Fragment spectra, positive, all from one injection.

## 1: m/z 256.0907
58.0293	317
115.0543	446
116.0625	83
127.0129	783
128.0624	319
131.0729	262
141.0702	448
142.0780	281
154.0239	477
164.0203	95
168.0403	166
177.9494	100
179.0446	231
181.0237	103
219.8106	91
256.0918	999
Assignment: Likely formula C13H16ClNO2 ([M+H]+, ion C13H17ClNO2+). What was isolated is the M+2 isotope of that ion. Confidence 0.88. Retention 2.5 min. Collision energy 53.

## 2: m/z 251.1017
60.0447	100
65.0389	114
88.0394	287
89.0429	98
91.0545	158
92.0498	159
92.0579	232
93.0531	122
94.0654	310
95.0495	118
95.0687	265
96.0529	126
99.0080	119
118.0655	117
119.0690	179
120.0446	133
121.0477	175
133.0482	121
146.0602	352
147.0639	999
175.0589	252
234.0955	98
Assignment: Ion formula C12H15N2O4+; adduct and structure open. This scan alone may not settle the call. Retention 1.6 min. Collision energy 53.

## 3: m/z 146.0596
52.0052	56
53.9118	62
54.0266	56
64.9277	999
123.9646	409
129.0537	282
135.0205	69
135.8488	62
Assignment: Tentative composition C9H8NO+. This scan alone may not settle the call. Some main peaks are unassigned, so the spectrum may be mixed. Retention 1.3 min. Collision energy 53.

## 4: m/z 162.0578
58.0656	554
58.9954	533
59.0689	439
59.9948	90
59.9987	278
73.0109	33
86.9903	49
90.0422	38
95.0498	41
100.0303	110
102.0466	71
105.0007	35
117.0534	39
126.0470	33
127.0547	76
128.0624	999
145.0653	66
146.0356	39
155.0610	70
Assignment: Likely formula C6H11NO2S ([M+H]+, ion C6H12NO2S+). Some main peaks are unassigned, so the spectrum may be mixed. Retention 2.9 min. Collision energy 53.

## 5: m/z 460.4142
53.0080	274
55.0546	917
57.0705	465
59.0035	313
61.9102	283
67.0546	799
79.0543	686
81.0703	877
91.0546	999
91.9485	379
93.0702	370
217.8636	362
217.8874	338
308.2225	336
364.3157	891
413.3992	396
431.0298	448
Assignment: Tentative composition C30H54NO2+. Confidence 0.76. The spectrum may be mixed. Retention 0.9 min. Collision energy 53.
Assigned peaks: 55.0546 = C4H7+; 57.0705 = C4H9+; 67.0546 = C5H7+; 79.0543 = C6H7+; 81.0703 = C6H9+; 91.0546 = C7H7+; 93.0702 = C7H9+

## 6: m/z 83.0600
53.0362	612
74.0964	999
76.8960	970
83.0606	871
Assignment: Tentative composition C4H7N2+. This scan alone may not settle the call. Some main peaks are unassigned, so the spectrum may be mixed. Retention 2.3 min. Collision energy 53.

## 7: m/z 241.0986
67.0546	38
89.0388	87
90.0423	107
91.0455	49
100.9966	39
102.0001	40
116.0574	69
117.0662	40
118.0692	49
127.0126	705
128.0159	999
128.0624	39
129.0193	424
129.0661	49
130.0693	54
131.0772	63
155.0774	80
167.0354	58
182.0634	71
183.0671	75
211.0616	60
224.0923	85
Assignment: Probably not a sample metabolite as such: iron adduct ion, FeC10H21N2O+. This scan alone may not settle the call. Confidence 0.88. Retention 2.9 min. Collision energy 53.

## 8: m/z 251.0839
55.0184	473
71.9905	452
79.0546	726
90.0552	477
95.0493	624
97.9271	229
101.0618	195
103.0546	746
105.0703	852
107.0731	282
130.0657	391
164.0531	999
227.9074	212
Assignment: Ranked ion formulas (unconfirmed): C12H15N2O2S+ (85% of fragment height). If right, neutral C12H14N2O2S, [M+H]+. Under C12H15N2O2S+: peaks explained: 164.0531 C9H10NS+, 130.0657 C9H8N+, 105.0703 C8H9+, 103.0546 C8H7+, 95.0493 C6H7O+, 90.0552 C3H8NO2+, 79.0546 C6H7+, 71.9905 C2H2NS+, 55.0184 C3H3O+. Retention 1.3 min. Collision energy 53.

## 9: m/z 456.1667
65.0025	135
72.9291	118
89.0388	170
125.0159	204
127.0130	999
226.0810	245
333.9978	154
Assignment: Ranked ion formulas (unconfirmed): C22H26ClF3N3O2+ (79% of fragment height). If right, neutral C22H25ClF3N3O2, [M+H]+. Under C22H26ClF3N3O2+: main product ions: 127.0130 C4H6ClF2+, 89.0388 C7H5+, 65.0025 C4HO+. Retention 1.9 min. Collision energy 53.

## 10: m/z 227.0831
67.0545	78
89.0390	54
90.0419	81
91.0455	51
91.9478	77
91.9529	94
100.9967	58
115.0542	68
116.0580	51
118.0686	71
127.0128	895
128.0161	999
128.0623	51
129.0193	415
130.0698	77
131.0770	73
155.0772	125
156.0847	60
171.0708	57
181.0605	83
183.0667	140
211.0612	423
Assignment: Probably not a sample metabolite as such: iron adduct ion, FeC9H19N2O+. This scan alone may not settle the call. Confidence 0.82. Retention 2.0 min. Collision energy 53.

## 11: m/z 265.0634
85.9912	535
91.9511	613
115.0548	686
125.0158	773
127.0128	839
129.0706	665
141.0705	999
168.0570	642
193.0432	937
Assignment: Likely formula C12H12N2O3S ([M+H]+, ion C12H13N2O3S+). This scan alone may not settle the call. Confidence 0.87. The spectrum may be mixed. Retention 1.6 min. Collision energy 53.
Assigned peaks: 115.0548 = C9H7+ (loss of C3H6N2O3S); 129.0706 = C10H9+ (loss of C2H4N2O3S); 141.0705 = C11H9+ (loss of CH4N2O3S); 168.0570 = C12H8O+•; 193.0432 = C9H9N2OS+ (loss of C3H4O2)

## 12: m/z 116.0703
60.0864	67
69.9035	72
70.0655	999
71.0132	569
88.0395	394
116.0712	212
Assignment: Likely formula C5H9NO2 ([M+H]+, ion C5H10NO2+). Confidence 0.88. Retention 1.3 min. Collision energy 53.
Assigned peaks: 70.0655 = C4H8N+ (loss of CH2O2); 71.0132 = C3H3O2+ (loss of C2H7N); 88.0395 = C3H6NO2+ (loss of C2H4); 116.0712 = C5H10NO2+ (precursor)
Structure candidates for C5H9NO2 [M+H]+, most likely first: 0.41 Proline, O=C(O)C1CCCN1; 0.59 not listed

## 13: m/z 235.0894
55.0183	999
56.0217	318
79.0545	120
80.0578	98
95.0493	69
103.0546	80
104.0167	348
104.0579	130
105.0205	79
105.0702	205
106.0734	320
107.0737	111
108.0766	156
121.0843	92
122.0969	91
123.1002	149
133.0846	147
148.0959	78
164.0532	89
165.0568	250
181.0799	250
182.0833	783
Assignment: Tentative composition C12H15N2OS+. Retention 0.9 min. Collision energy 53.

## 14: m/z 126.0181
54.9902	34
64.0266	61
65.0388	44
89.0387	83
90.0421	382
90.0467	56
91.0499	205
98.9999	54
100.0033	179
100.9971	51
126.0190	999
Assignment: Ion formula C7H6Cl+; adduct and structure open. What was isolated is the M+1 isotope of that ion. Retention 2.2 min. Collision energy 53.

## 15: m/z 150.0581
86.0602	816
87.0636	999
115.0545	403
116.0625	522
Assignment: Likely formula C5H11NO2S ([M+H]+, ion C5H12NO2S+). Some main peaks are unassigned, so the spectrum may be mixed. Retention 2.6 min. Collision energy 53.

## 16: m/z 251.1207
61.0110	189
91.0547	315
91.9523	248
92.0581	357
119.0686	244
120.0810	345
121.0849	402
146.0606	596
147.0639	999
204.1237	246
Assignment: Ion formula C13H19N2OS+; adduct and structure open. This scan alone may not settle the call. Some main peaks are unassigned, so the spectrum may be mixed. Retention 2.6 min. Collision energy 53.

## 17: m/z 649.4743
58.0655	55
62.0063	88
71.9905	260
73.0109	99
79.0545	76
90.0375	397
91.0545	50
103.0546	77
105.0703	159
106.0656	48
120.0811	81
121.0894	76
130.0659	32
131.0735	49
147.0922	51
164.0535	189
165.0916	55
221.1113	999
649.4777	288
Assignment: Unassigned. Retention 1.9 min. Collision energy 53.

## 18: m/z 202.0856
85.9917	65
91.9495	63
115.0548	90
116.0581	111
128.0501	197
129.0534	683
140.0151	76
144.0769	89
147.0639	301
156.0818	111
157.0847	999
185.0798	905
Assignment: Tentative composition C12H12NO2+. Some main peaks are unassigned, so the spectrum may be mixed. Retention 1.3 min. Collision energy 53.

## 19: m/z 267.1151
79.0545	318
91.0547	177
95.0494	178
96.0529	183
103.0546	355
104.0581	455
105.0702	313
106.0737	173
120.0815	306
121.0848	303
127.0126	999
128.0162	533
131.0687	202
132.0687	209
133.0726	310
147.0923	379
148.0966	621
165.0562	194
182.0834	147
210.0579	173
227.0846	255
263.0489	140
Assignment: Unassigned. Retention 2.4 min. Collision energy 53.

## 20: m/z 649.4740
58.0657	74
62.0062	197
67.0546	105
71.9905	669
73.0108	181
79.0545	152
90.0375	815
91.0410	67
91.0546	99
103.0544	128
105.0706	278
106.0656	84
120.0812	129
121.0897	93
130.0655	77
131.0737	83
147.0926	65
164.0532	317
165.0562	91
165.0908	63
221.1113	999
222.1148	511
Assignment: Unassigned. Retention 2.7 min. Collision energy 53.

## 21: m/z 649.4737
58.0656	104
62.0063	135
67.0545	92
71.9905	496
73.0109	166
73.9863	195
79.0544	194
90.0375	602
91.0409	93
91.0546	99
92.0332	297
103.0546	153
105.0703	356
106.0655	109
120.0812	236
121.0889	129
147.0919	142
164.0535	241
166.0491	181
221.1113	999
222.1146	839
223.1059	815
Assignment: Unassigned. Retention 2.0 min. Collision energy 53.

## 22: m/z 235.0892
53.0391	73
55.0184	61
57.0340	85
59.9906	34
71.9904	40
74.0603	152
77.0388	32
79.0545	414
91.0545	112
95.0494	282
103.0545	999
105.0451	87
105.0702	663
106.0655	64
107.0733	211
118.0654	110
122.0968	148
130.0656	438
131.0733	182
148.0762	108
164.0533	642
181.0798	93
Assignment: Likely formula C12H14N2OS ([M+H]+, ion C12H15N2OS+). Class: Benzene and substituted derivatives. This scan alone may not settle the call. Confidence 0.91. Retention 1.0 min. Collision energy 53.
Assigned peaks: 53.0391 = C4H5+ (loss of C8H10N2OS); 55.0184 = C3H3O+ (loss of C9H12N2S); 57.0340 = C3H5O+ (loss of C9H10N2S); 74.0603 = C3H8NO+ (loss of C9H7NS); 79.0545 = C6H7+ (loss of C6H8N2OS); 91.0545 = C7H7+ (loss of C5H8N2OS); 95.0494 = C6H7O+ (loss of C6H8N2S); 103.0545 = C8H7+ (loss of C4H8N2OS); 105.0451 = C6H5N2+ (loss of C6H10OS); 105.0702 = C8H9+ (loss of C4H6N2OS); 106.0655 = C7H8N+ (loss of C5H7NOS); 107.0733 = C7H9N+•; 118.0654 = C8H8N+ (loss of C4H7NOS); 122.0968 = C8H12N+ (loss of C4H3NOS); 130.0656 = C9H8N+ (loss of C3H7NOS); 131.0733 = C9H9N+•; 148.0762 = C9H10NO+ (loss of C3H5NS); 164.0533 = C9H10NS+ (loss of C3H5NO); 181.0798 = C9H13N2S+ (loss of C3H2O)
Structure candidates for C12H14N2OS [M+H]+, most likely first: 0.44 2-(2,6-dimethylphenyl)imino-1,3-thiazinan-4-one, Cc1cccc(C)c1N=C1NC(=O)CCS1; 0.12 2-(2,4-dimethylphenyl)imino-1,3-thiazinan-4-one, Cc1ccc(N=C2NC(=O)CCS2)c(C)c1; 0.44 not listed

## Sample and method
Organism: Rattus norvegicus
MS platform: Thermo Q Exactive Orbitrap
Treatment: vehicle (saline)
Health: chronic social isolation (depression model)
Material: serum
Time: 3 weeks treatment
Run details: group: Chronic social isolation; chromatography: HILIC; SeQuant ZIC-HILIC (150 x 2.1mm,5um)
Dataset: Potential serum metabolite markers and predictive features of depressive-like behavior and effective fluoxetine treatment in chronically socially isolated rats
Accession: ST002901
